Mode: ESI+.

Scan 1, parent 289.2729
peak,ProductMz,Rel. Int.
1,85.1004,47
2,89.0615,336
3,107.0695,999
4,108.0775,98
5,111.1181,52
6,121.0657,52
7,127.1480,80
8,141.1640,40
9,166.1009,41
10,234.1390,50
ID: Ion C17H37O3+, likely [M+H]+ of C17H36O3; structure open. A better scan would help confirm this. Estimated probability 0.89. It comes off at 419 s.
Assigned peaks: 127.1480: C9H19+; 107.0695: C4H11O3+; 85.1004: C6H13+
Structure candidates for C17H36O3 [M+H]+, most likely first: 2-(2-tridecoxyethoxy)ethanol, CCCCCCCCCCCCCOCCOCCO: 0.10; not listed: 0.90

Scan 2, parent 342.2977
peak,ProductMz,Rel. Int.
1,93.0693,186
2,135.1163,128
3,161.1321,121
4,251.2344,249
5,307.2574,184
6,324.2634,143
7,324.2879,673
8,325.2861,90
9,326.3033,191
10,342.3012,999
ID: Ion formula probably C20H40NO3+. A better scan would help confirm this. Estimated probability 0.70. It comes off at 420 s.
Assigned peaks: 342.3012: precursor; 324.2879: C20H38NO2+ loss of H2O; 161.1321: C12H17+; 135.1163: C10H15+; 93.0693: C7H9+
Structure candidates for C20H39NO3 [M+H]+, most likely first: GABA-C16:0, CCCCCCCCCCCCCCCC(=O)NCCCC(=O)O: 0.11; N-(1-hydroxy-3-oxobutan-2-yl)hexadecanamide, CCCCCCCCCCCCCCCC(=O)NC(CO)C(C)=O: 0.03; not listed: 0.86

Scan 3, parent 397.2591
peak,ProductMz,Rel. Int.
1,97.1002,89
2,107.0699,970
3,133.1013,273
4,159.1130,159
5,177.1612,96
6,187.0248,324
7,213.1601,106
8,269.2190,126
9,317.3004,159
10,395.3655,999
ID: Ion formula probably C22H37O6+. Estimated probability 0.58. It comes off at 421 s.
Assigned peaks: 187.0248: C7H7O6+; 133.1013: C10H13+; 107.0699: C4H11O3+; 97.1002: C7H13+

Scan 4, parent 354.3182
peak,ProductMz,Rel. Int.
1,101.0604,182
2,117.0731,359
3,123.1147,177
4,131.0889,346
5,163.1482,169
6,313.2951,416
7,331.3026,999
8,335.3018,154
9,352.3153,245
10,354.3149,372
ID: Fragments with one fitting formula: 163.1482 C12H19+, 101.0604 C5H9O2+. It comes off at 421 s.

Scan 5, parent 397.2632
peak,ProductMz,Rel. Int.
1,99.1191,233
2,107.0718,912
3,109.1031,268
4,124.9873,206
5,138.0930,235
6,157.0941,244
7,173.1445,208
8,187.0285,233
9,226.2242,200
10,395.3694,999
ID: Composition C19H41O6S+; not identified further. A better scan would help confirm this. Some main peaks are unassigned, so the spectrum may be mixed. It comes off at 422 s.

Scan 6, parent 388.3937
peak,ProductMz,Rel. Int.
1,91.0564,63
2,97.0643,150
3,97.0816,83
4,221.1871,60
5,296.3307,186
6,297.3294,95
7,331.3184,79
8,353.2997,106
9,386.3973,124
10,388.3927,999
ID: Tentatively N-Benzyldimethylstearyl ammonium, CCCCCCCCCCCCCCCCCC[N+](C)(C)Cc1ccccc1 or a related isomer (C27H50N, [M]+). It comes off at 424 s.

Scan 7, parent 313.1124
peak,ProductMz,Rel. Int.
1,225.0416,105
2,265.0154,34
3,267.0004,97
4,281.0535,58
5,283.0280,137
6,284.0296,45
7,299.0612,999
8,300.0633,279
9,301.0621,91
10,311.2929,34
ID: Reads as siloxane background ion. Estimated probability 0.95. It comes off at 425 s.

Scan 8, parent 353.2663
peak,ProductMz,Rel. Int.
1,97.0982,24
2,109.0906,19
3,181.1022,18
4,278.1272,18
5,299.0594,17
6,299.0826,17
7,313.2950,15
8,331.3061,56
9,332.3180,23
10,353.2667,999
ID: Composition C19H38NaO4+; not identified further. Another ion of the same compound would help confirm this. It comes off at 427 s.

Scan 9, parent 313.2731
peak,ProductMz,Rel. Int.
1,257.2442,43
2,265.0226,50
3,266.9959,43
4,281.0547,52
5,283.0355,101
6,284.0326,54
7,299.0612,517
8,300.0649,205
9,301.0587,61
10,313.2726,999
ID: Reads as siloxane background ion. Estimated probability 0.95. It comes off at 427 s.

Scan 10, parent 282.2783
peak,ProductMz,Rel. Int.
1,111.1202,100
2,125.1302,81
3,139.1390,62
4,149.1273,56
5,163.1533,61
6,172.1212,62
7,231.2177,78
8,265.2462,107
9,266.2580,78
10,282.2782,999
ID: Ion formula probably C18H36NO+. It comes off at 432 s.

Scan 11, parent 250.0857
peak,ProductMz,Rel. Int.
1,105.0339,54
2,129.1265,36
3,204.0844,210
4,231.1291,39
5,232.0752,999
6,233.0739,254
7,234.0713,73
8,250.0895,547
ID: Mass differences fit H2O to 232.0752. Candidate ion formulas, none certain: C16H12NO2+, score 0.88. The first would be C16H11NO2 as [M+H]+. If C16H12NO2+: main product ions: 232.0752 C16H10NO+, 105.0339 C7H5O+. It comes off at 434 s.

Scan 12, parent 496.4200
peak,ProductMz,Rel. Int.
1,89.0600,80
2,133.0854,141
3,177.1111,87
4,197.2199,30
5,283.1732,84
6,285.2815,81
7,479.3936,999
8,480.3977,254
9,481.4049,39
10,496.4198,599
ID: Tentatively 3,6,9,12,15,18-Hexaoxadotriacontan-1-ol, CCCCCCCCCCCCCCOCCOCCOCCOCCOCCOCCO or a related isomer (C26H54O7, [M+NH4]+). Class: Organooxygen compounds. Estimated probability 0.66. It comes off at 435 s.
Assigned peaks: 496.4198: precursor; 479.3936: C26H55O7+ loss of NH3; 283.1732: C12H27O7+
Structure candidates for C26H54O7 [M+NH4]+, most likely first: 3,6,9,12,15,18-Hexaoxadotriacontan-1-ol, CCCCCCCCCCCCCCOCCOCCOCCOCCOCCOCCO: 0.66; not listed: 0.34

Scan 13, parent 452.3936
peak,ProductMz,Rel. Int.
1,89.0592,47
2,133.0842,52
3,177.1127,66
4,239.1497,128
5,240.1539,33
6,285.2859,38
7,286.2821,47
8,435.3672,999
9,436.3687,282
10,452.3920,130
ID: Ion formula probably C24H54NO6+. Another ion of the same compound would help confirm this. Estimated probability 0.84. It comes off at 435 s.
Assigned peaks: 452.3920: precursor; 435.3672: C24H51O6+ loss of NH3; 239.1497: C10H23O6+

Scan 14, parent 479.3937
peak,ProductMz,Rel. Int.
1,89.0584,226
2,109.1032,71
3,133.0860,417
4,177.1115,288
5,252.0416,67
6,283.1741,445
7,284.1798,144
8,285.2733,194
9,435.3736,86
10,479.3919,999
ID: Ion C26H55O7+, likely [M+H]+ of C26H54O7; structure open. A better scan would help confirm this. Estimated probability 0.79. It comes off at 435 s.
Assigned peaks: 479.3919: precursor; 283.1741: C12H27O7+
Structure candidates for C26H54O7 [M+H]+, most likely first: 3,6,9,12,15,18-Hexaoxadotriacontan-1-ol, CCCCCCCCCCCCCCOCCOCCOCCOCCOCCOCCO: 0.24; CCCCCCCCCCCCCCC(O)COCCOCCOCCOCCOCCO: 0.06; CCCCCCCCOCCOCCOCCOCCOCCOCCOCCCCCC: 0.05; CCCCCCCOCCOCCOCCOCCOCCOCCOCCCCCCC: 0.05; CCCCCCCCCCOCCOCCOCCOCCOCCOCCOCCCC: 0.04; not listed: 0.56

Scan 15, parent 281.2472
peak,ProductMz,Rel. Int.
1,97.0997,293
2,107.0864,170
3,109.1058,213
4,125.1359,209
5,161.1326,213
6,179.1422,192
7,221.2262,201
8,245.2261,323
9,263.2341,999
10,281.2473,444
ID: Composition C18H33O2+; not identified further. It comes off at 435 s.

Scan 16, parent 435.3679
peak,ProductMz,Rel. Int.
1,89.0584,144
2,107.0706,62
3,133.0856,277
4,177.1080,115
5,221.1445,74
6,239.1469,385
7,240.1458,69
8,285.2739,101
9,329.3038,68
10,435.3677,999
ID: Ion C24H51O6+, likely [M+H]+ of C24H50O6; structure open. Estimated probability 0.83. It comes off at 436 s.
Assigned peaks: 435.3677: precursor; 329.3038: C20H41O3+; 239.1469: C10H23O6+; 107.0706: C4H11O3+
Structure candidates for C24H50O6 [M+H]+, most likely first: CCCCCCCCCCCCCCOCCOCCOCCOCCOCCO: 0.38; CCCCCCCCOCCOCCOCCOCCOCCOCCCCCC: 0.20; CCCCCCCOCCOCCOCCOCCOCCOCCCCCCC: 0.07; not listed: 0.35

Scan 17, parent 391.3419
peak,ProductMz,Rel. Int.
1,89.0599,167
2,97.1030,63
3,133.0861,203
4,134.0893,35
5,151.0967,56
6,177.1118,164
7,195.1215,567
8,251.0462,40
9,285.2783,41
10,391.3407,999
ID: Tentatively 2-[2-[2-(2-tetradecoxyethoxy)ethoxy]ethoxy]ethanol, CCCCCCCCCCCCCCOCCOCCOCCOCCO or a related isomer (C22H46O5, [M+H]+). Class: Organooxygen compounds. Estimated probability 0.55. It comes off at 436 s.
Assigned peaks: 391.3407: precursor; 285.2783: C18H37O2+; 195.1215: C8H19O5+; 151.0967: C6H15O4+
Structure candidates for C22H46O5 [M+H]+, most likely first: 2-[2-[2-(2-tetradecoxyethoxy)ethoxy]ethoxy]ethanol, CCCCCCCCCCCCCCOCCOCCOCCOCCO: 0.55; not listed: 0.45

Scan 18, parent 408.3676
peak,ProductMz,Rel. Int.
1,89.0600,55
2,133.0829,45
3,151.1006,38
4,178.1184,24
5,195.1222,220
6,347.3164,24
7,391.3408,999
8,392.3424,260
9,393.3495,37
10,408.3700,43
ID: Ion C22H50NO5+, likely [M+NH4]+ of C22H46O5; structure open. A better scan would help confirm this. Estimated probability 0.74. It comes off at 437 s.
Assigned peaks: 408.3700: precursor; 391.3408: C22H47O5+ loss of NH3; 195.1222: C8H19O5+
Structure candidates for C22H46O5 [M+NH4]+, most likely first: 2-[2-[2-(2-tetradecoxyethoxy)ethoxy]ethoxy]ethanol, CCCCCCCCCCCCCCOCCOCCOCCOCCO: 0.33; not listed: 0.67

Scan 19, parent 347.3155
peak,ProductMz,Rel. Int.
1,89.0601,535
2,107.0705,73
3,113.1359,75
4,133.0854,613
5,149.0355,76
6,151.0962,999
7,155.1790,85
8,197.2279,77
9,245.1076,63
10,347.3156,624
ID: Likely 2-[2-(2-tetradecoxyethoxy)ethoxy]ethanol, CCCCCCCCCCCCCCOCCOCCOCCO or a close isomer (C20H42O4, [M+H]+). Class: Organooxygen compounds. Estimated probability 0.71. It comes off at 437 s.
Assigned peaks: 347.3156: precursor; 155.1790: C11H23+; 151.0962: C6H15O4+; 107.0705: C4H11O3+
Structure candidates for C20H42O4 [M+H]+, most likely first: 2-[2-(2-tetradecoxyethoxy)ethoxy]ethanol, CCCCCCCCCCCCCCOCCOCCOCCO: 0.71; not listed: 0.29

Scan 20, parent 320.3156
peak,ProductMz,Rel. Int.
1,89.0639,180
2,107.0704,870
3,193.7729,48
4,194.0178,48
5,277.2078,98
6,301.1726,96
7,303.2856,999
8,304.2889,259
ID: Ion formula probably C18H42NO3+. A better scan would help confirm this. It comes off at 439 s.

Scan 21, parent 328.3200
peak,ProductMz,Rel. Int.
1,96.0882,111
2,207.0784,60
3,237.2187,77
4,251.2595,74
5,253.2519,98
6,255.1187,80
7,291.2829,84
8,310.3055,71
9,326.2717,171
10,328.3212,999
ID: Ion formula probably C20H42NO2+. It comes off at 442 s.

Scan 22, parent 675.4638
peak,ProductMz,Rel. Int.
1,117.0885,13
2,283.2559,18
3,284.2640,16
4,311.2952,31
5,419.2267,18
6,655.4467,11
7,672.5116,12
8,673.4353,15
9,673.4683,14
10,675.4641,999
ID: Ion formula probably C34H68NaO11+. Another ion of the same compound would help confirm this. It comes off at 446 s.

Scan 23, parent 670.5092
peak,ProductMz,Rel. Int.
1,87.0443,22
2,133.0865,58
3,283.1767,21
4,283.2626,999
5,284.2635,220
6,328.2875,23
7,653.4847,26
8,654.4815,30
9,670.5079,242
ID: Tentatively CCCCCCCCCCCCCCCC(=O)OCCOCCOCCOCCOCCOCCOCCOCCOCCO or a related isomer (C34H68O11, [M+NH4]+). Class: Fatty Acyls. Estimated probability 0.69. It comes off at 446 s.
Assigned peaks: 670.5079: precursor; 283.2626: C18H35O2+; 133.0865: C6H13O3+
Structure candidates for C34H68O11 [M+NH4]+, most likely first: CCCCCCCCCCCCCCCC(=O)OCCOCCOCCOCCOCCOCCOCCOCCOCCO: 0.69; not listed: 0.31

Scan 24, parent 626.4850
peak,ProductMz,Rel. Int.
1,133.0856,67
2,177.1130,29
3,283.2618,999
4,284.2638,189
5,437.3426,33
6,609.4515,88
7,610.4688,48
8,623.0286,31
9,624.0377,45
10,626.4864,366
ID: Tentatively CCCCCCCCCCCCCCCC(=O)OCCOCCOCCOCCOCCOCCOCCOCCO or a related isomer (C32H64O10, [M+NH4]+). Class: Fatty Acyls. Estimated probability 0.67. It comes off at 448 s.
Assigned peaks: 626.4864: precursor; 283.2618: C18H35O2+; 133.0856: C6H13O3+
Structure candidates for C32H64O10 [M+NH4]+, most likely first: CCCCCCCCCCCCCCCC(=O)OCCOCCOCCOCCOCCOCCOCCOCCO: 0.67; not listed: 0.33

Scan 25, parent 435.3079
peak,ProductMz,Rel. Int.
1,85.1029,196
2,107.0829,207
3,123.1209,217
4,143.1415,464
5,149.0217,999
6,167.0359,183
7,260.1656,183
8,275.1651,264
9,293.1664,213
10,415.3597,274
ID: Ion formula probably C26H43O5+. A better scan would help confirm this. Some main peaks are unassigned, so the spectrum may be mixed. It comes off at 448 s.

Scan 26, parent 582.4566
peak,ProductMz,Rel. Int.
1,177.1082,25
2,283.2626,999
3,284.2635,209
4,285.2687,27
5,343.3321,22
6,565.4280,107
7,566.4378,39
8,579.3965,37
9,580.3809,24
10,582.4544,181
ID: Ion formula probably C30H64NO9+. Another ion of the same compound would help confirm this. Estimated probability 0.68. It comes off at 449 s.
Assigned peaks: 582.4544: precursor; 565.4280: C30H61O9+ loss of NH3; 283.2626: C18H35O2+

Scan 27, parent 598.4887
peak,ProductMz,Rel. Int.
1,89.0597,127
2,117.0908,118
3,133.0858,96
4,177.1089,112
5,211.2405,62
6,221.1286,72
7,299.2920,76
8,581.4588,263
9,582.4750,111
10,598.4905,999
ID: Ion formula probably C31H68NO9+. A better scan would help confirm this. It comes off at 449 s.

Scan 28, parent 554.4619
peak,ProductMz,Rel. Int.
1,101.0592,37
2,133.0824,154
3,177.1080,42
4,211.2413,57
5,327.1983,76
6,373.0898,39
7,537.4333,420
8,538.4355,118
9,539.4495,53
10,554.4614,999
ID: Tentatively CCCCCCCCCCCCCCCOCCOCCOCCOCCOCCOCCOCCO or a related isomer (C29H60O8, [M+NH4]+). Class: Organooxygen compounds. A better scan would help confirm this. Estimated probability 0.61. It comes off at 451 s.
Assigned peaks: 554.4614: precursor; 537.4333: C29H61O8+ loss of NH3; 211.2413: C15H31+; 101.0592: C5H9O2+
Structure candidates for C29H60O8 [M+NH4]+, most likely first: CCCCCCCCCCCCCCCOCCOCCOCCOCCOCCOCCOCCO: 0.61; not listed: 0.39

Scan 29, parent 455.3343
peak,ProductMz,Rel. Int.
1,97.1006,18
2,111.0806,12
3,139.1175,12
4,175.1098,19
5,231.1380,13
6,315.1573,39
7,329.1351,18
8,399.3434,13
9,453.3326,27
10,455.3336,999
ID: Ion formula probably C24H48NaO6+. Another ion of the same compound would help confirm this. It comes off at 452 s.

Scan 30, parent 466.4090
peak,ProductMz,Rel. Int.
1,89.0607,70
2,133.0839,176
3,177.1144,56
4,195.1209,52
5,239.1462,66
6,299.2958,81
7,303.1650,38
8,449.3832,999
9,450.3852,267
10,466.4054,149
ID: Ion formula probably C25H56NO6+. Another ion of the same compound would help confirm this. Estimated probability 0.76. It comes off at 453 s.
Assigned peaks: 466.4054: precursor; 449.3832: C25H53O6+ loss of NH3

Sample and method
Sample origin: Homo sapiens
Instrument: maXis
Preparation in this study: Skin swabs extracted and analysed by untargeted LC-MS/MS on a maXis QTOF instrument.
Material: skin swab
Clinical group: psoriasis
Study: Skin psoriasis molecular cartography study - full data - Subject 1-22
